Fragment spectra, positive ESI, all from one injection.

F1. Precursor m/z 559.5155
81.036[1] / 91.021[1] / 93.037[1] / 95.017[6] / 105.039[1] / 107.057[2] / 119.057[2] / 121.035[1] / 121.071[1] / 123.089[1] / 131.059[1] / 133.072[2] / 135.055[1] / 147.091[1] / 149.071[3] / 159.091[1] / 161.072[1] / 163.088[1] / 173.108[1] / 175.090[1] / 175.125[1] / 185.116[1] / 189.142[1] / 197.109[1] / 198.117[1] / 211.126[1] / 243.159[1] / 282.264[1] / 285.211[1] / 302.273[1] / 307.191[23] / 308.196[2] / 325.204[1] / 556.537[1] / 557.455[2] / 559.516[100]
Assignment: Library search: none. No formula scored well. Small ions: 173.108 C11H13N2+. Retention 670 s.

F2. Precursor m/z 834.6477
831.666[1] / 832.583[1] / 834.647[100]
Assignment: Tentative composition C47H89NNaO9+. Another ion of the same compound would help confirm this. Retention 673 s.

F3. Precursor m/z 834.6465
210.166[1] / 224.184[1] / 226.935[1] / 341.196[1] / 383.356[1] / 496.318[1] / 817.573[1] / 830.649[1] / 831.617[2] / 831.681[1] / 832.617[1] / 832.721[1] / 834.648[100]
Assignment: Tentative composition C47H89NNaO9+. Another ion of the same compound would help confirm this. Retention 675 s.

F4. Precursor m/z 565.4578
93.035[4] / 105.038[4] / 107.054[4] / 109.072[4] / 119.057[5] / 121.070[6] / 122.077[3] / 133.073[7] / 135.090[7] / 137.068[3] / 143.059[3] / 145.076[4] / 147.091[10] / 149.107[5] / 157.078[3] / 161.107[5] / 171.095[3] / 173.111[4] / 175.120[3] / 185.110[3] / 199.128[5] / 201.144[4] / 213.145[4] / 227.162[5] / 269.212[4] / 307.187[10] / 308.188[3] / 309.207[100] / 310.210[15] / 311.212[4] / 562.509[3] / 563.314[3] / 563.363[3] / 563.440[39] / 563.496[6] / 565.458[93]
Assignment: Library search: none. No formula scored well. Small ions: 161.107 C10H13N2+, 149.107 C9H13N2+. Retention 683 s.

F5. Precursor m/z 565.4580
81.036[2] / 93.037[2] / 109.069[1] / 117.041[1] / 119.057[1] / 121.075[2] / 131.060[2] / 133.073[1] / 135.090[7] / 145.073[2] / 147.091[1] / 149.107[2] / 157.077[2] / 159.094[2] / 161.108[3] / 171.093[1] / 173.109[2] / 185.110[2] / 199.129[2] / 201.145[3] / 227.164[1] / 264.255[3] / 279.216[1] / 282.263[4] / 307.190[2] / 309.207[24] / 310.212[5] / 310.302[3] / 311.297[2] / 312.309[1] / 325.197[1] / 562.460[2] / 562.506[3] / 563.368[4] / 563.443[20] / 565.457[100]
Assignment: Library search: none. Candidate ion formulas, none certain: C33H61N2O5+ (score 0.26, explains 49%). Small ions: 161.108 C10H13N2+, 149.107 C9H13N2+, 131.060 C8H7N2+. Retention 684 s.

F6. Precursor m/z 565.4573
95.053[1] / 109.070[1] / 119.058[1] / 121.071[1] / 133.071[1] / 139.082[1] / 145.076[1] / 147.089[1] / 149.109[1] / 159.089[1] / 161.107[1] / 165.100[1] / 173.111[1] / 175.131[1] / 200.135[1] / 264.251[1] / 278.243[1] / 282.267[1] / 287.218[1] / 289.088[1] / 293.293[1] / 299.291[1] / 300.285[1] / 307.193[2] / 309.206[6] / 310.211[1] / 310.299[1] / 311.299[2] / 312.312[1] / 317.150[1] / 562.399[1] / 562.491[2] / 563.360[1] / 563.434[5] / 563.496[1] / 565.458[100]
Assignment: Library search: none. No formula scored well. Small ions: 161.107 C10H13N2+, 145.076 C9H9N2+. Retention 686 s.

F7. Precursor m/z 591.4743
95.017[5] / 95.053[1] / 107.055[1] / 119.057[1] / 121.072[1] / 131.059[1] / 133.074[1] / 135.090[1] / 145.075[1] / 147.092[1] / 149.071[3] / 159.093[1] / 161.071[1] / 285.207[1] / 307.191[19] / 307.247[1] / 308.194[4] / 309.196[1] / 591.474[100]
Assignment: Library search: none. Candidate ion formulas, none certain: C35H63N2O5+ (score 0.23, explains 54%). Retention 707 s.

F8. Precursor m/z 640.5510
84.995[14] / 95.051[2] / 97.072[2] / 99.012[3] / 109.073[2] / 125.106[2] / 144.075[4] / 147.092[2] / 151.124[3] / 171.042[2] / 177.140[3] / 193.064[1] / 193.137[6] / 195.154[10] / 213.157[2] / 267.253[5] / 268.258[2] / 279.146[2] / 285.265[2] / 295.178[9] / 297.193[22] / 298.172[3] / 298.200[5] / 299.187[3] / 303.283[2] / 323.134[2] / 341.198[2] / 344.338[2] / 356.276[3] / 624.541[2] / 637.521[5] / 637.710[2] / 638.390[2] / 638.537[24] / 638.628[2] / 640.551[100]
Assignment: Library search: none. No formula scored well. Small ions: 151.124 C9H15N2+. Retention 708 s.

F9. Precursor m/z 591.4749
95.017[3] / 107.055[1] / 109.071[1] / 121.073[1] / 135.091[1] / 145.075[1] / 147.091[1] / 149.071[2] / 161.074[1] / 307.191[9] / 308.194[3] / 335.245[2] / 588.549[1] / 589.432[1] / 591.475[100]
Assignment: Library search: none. Candidate ion formulas, none certain: C35H63N2O5+ (score 0.13, explains 45%). Retention 710 s.

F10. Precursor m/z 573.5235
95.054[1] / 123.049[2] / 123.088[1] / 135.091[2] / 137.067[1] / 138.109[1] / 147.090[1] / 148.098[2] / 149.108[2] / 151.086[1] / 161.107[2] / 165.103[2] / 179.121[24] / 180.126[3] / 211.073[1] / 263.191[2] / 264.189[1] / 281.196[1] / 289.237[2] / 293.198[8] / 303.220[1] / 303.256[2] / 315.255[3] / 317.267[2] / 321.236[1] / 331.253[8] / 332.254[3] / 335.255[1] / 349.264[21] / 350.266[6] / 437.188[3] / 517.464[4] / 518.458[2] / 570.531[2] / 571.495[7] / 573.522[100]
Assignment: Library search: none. No formula scored well. Small ions: 165.103 C9H13N2O+, 161.107 C10H13N2+, 151.086 C8H11N2O+, 149.108 C9H13N2+. Retention 715 s.

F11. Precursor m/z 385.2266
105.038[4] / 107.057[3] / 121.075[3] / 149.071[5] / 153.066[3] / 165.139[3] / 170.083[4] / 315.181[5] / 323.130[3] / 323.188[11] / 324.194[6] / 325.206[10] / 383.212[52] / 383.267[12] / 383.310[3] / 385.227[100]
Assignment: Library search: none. No formula scored well. Mass differences fit C2H4O2 to 325.206. Small ions: 165.139 C10H17N2+, 153.066 C7H9N2O2+. Retention 721 s.

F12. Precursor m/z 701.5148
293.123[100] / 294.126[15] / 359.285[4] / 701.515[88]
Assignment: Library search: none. Candidate ion formulas, none certain: C38H73N2O7S+ (score 0.36, explains 94%); C39H74O8P+ (score 0.11, explains 89%). Retention 721 s.

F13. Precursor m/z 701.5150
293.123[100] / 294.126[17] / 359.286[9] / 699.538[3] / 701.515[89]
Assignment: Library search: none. Candidate ion formulas, none certain: C39H74O8P+ (score 0.13, explains 76%); C38H73N2O7S+ (score 0.08, explains 76%). Retention 726 s.

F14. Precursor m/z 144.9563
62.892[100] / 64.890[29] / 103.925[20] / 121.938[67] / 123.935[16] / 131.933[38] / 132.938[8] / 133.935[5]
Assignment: Likely inorganic or metal-containing ion. Estimated probability 0.80. Retention 727 s.

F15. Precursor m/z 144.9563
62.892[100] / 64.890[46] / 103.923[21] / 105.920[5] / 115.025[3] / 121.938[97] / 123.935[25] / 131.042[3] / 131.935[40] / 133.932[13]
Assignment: Likely inorganic or metal-containing ion. Estimated probability 0.80. Retention 731 s.

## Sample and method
Species: Sarcophyton glaucum
MS platform: maXis
Genotype: clade F
Latitude and longitude as deposited: 7.27 N, 134.53 E
Material: soft coral tissue, dried
Method: C18 reverse phase, ESI positive, maXis
Extract: dichloromethane-methanol (1:1)
Title: Sarcophyton coral samples from Palau
